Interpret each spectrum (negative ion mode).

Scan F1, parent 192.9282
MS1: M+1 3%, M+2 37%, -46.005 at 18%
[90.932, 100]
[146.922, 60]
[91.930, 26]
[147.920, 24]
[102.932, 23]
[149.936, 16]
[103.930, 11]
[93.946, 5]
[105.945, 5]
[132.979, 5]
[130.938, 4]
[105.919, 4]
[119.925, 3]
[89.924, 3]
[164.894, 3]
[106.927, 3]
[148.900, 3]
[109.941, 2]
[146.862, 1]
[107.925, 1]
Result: Likely inorganic or metal-containing ion. Estimated probability 0.80. tR 5.9 min. Collision energy 21.5.

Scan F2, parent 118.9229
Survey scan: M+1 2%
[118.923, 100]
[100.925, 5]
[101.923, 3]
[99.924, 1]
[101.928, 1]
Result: Likely inorganic or metal-containing ion. Estimated probability 0.80. tR 5.9 min. Collision energy 21.5.

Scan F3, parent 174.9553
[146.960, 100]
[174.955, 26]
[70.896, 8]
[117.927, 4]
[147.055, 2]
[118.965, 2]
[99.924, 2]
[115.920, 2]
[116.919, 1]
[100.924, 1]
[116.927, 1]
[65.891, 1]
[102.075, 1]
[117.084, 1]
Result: Likely inorganic or metal-containing ion. Estimated probability 0.80. tR 5.9 min. Collision energy 21.5.

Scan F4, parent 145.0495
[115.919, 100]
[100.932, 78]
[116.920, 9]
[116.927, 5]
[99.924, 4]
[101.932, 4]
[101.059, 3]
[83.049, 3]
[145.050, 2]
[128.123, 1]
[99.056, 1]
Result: Likely inorganic or metal-containing ion. Estimated probability 0.80. The spectrum may be mixed. tR 5.9 min. Collision energy 21.5.

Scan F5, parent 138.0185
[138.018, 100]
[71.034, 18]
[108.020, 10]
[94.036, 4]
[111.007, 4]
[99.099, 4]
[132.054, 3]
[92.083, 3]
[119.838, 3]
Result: Likely inorganic or metal-containing ion. A better scan would help confirm this. Estimated probability 0.78. tR 5.9 min. Collision energy 21.5.

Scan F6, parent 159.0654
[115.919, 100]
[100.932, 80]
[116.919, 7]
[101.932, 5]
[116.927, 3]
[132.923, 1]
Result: Likely inorganic or metal-containing ion. Estimated probability 0.80. The spectrum may be mixed. tR 5.9 min. Collision energy 21.5.

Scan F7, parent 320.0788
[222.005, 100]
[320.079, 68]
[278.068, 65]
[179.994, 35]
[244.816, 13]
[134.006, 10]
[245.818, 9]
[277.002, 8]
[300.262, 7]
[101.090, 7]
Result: Ion formula probably C16H18NO2S2-. Estimated probability 0.60. tR 5.9 min. Collision energy 21.5.
Peaks:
  134.006 C7H4NS-
  179.994 C8H6NS2-
  222.005 C10H8NOS2-
  278.068 C14H16NOS2-
  320.079 precursor

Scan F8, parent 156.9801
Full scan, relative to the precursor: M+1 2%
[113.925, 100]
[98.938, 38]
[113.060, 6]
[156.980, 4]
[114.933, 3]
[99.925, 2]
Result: Likely inorganic or metal-containing ion. Estimated probability 0.80. tR 5.9 min. Collision energy 21.5.

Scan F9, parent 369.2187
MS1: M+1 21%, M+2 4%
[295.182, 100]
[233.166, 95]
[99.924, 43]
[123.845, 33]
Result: Ion formula probably C22H29N2O3-. A better scan would help confirm this. Estimated probability 0.72. tR 5.9 min. Collision energy 21.5.
Peaks:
  233.166 C14H21N2O-
  295.182 C19H23N2O-

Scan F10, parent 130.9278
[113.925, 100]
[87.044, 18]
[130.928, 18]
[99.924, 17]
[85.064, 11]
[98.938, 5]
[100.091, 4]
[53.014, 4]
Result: Likely inorganic or metal-containing ion. Estimated probability 0.80. The spectrum may be mixed. tR 5.9 min. Collision energy 21.5.

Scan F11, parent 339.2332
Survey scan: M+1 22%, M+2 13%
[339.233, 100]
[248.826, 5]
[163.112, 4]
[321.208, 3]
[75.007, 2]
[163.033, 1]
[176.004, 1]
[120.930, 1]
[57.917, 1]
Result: Composition C23H31O2-; not identified further. tR 5.9 min. Collision energy 21.5.

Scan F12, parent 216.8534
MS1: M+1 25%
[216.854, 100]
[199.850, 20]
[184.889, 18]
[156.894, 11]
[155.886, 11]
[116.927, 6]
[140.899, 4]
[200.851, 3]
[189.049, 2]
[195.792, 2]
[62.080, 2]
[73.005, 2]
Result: Likely inorganic or metal-containing ion. Estimated probability 0.80. tR 5.9 min. Collision energy 21.5.

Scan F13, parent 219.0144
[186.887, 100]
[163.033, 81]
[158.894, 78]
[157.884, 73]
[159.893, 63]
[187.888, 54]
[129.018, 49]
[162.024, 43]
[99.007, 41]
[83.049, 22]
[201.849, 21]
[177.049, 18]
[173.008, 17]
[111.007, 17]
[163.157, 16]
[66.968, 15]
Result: Likely inorganic or metal-containing ion. Estimated probability 0.80. The spectrum may be mixed. tR 5.9 min. Collision energy 21.5.

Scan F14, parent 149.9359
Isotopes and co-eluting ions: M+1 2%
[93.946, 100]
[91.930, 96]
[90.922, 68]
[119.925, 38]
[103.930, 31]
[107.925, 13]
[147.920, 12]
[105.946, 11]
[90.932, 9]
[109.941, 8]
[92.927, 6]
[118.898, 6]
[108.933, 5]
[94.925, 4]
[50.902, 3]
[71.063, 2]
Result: Likely inorganic or metal-containing ion. Estimated probability 0.80. tR 6.0 min. Collision energy 21.5.

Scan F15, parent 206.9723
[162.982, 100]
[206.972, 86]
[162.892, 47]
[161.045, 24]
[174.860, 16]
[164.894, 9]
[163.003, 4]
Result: Likely inorganic or metal-containing ion. Estimated probability 0.80. The spectrum may be mixed. tR 6.0 min. Collision energy 21.5.

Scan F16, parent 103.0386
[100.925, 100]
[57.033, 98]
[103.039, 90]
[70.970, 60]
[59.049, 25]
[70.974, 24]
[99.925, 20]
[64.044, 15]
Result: Neutral losses: CH2O2 to 57.033. The spectrum may be mixed. tR 6.0 min. Collision energy 21.5.

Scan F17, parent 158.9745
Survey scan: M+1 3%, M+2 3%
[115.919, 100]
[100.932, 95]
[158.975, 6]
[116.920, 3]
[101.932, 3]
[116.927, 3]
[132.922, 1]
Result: Likely inorganic or metal-containing ion. Estimated probability 0.80. tR 6.0 min. Collision energy 21.5.

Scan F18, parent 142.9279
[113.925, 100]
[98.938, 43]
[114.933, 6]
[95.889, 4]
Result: Likely inorganic or metal-containing ion. A better scan would help confirm this. Estimated probability 0.78. tR 6.0 min. Collision energy 21.5.

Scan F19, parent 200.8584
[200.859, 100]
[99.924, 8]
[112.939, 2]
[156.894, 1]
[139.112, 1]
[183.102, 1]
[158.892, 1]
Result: Likely inorganic or metal-containing ion. Estimated probability 0.80. tR 6.0 min. Collision energy 21.5.

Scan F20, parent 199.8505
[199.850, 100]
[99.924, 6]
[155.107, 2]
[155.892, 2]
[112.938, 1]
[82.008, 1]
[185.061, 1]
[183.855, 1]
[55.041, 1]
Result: Likely inorganic or metal-containing ion. Estimated probability 0.80. tR 6.0 min. Collision energy 21.5.

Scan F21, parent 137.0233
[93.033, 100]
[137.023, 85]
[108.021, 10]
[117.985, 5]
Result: Likely inorganic or metal-containing ion. A better scan would help confirm this. Estimated probability 0.78. tR 6.0 min. Collision energy 21.5.

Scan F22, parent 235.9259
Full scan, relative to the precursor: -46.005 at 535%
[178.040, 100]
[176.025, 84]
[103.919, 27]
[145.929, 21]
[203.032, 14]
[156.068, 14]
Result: Likely inorganic or metal-containing ion. A better scan would help confirm this. Estimated probability 0.78. tR 6.0 min. Collision energy 21.5.

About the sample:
Sample origin: Solanum lycopersicum
Mass spectrometer: Thermo Q Exactive Plus Orbitrap
Method: C30 reversed phase, negative mode
Strain: Moneymaker
Extract: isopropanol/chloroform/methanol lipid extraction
Treatment: control (no waterlogging)
Material: roots
Sample metadata: chromatography: Reversed phase; Thermo Accucore C30 (150 x 2.1mm,2.6um)
Project: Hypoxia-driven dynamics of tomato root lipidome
